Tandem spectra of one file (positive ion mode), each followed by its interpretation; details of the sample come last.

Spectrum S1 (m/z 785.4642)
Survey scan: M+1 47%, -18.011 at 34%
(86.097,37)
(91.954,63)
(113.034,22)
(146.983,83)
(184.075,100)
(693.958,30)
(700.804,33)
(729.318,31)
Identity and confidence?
Small ions: 113.034 C4H5N2O2+, 86.097 C5H12N+. Retention 7.2 min. Energy setting: 27.5.

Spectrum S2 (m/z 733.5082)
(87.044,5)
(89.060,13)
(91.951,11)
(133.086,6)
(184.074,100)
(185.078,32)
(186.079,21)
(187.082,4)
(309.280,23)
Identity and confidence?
Small ions: 89.060 C4H9O2+, 87.044 C4H7O2+. The spectrum may be mixed. Retention 7.4 min. Energy setting: 27.5.

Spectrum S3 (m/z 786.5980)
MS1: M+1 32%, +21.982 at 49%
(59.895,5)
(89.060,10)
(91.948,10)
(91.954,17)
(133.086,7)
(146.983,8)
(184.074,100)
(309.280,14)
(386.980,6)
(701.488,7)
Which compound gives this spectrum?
Ion formula probably C44H85NO8P+. Class: Glycerophospholipids. Retention 7.0 min. Energy setting: 27.5.
Peaks:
- m/z 309.280 C20H37O2+
- m/z 184.074 C5H15NO4P+

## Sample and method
Organism: Mus musculus
Acquired on: Thermo Q Exactive Orbitrap
Sample metadata: material: blood plasma; treatment: dimethyl fumarate; medium: linoleic acid-enriched diet; sample source: Plasma; diet: LA
Title: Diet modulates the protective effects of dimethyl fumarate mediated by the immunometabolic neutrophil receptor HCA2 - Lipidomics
